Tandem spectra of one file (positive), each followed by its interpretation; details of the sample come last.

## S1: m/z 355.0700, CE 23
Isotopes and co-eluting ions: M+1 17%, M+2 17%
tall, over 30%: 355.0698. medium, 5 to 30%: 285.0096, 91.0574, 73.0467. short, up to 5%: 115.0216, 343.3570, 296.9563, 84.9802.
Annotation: Likely siloxane background ion. Confidence 0.95. Elutes at 25.5 min.

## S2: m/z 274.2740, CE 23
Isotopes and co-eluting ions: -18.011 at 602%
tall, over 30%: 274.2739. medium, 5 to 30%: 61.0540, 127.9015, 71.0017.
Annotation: Tentative composition C16H36NO2+. Elutes at 25.5 min.

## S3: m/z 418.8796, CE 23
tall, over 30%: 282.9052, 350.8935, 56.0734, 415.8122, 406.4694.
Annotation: Likely inorganic or metal-containing ion. Confidence 0.65. The spectrum may be mixed. Elutes at 25.5 min.

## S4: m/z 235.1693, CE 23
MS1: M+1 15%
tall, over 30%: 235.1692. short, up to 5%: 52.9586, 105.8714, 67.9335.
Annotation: Tentative composition C15H23O2+. Elutes at 25.5 min.

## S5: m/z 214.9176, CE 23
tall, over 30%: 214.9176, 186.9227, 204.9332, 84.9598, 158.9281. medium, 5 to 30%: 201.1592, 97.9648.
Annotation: Likely inorganic or metal-containing ion. Confidence 0.80. Elutes at 25.5 min.

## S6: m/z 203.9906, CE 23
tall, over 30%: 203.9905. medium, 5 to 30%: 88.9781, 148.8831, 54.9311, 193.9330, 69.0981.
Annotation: Likely inorganic or metal-containing ion. Confidence 0.65. Elutes at 25.6 min.

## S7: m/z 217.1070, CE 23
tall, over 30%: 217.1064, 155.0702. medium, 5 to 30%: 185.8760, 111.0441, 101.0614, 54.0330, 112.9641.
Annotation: Tentative composition C10H17O5+. This spectrum alone may not be enough to confirm it. Elutes at 25.6 min.

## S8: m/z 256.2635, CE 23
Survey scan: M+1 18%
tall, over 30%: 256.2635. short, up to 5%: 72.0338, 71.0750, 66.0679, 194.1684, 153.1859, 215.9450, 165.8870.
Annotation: Tentative composition C16H34NO+. A better scan would help confirm this. Elutes at 25.6 min.

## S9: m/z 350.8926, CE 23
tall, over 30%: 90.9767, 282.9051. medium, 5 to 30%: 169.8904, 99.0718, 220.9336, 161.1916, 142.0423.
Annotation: Likely inorganic or metal-containing ion. Confidence 0.80. Elutes at 25.6 min.

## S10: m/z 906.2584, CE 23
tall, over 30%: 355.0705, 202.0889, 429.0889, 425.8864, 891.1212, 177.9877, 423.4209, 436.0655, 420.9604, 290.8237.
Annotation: Likely siloxane background ion. A better scan would help confirm this. Confidence 0.93. Elutes at 25.7 min.

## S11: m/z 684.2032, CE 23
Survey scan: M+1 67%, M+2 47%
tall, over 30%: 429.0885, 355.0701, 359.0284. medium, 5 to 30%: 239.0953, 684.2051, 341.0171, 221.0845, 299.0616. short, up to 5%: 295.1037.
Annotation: Likely siloxane background ion. Confidence 0.95. Elutes at 25.7 min.

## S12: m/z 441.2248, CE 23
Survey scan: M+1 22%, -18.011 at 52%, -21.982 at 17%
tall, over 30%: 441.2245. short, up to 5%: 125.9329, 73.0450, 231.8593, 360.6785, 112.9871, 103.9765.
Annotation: Tentative composition C24H32F3O4+. Elutes at 25.8 min.

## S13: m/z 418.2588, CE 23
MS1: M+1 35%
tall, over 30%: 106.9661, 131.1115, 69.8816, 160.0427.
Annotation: Tentative composition C24H36NO5+. Another ion of the same compound would help confirm this. Some main peaks are unassigned, so the spectrum may be mixed. Elutes at 25.8 min.

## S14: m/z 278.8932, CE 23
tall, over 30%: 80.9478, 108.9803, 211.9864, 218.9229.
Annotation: Likely inorganic or metal-containing ion. Confidence 0.65. Elutes at 25.8 min.

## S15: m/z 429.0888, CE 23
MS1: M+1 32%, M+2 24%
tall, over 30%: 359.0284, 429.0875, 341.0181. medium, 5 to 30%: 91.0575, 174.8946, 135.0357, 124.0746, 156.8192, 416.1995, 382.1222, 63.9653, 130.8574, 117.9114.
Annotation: Likely siloxane background ion. Confidence 0.95. Elutes at 25.8 min.

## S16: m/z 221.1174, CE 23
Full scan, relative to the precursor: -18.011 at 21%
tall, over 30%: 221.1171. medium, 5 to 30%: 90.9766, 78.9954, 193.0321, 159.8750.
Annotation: Tentative composition C13H17O3+. Possibly formed in the source. Elutes at 25.8 min.

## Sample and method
Species: Homo sapiens
Mass spectrometer: Thermo Orbitrap Exploris 240
Run details: treatment: HCMV infection (TB40/E-GFP); strain: HFF-hTERT fibroblasts; material: cultured fibroblast cells; time: 48 hours post infection
Data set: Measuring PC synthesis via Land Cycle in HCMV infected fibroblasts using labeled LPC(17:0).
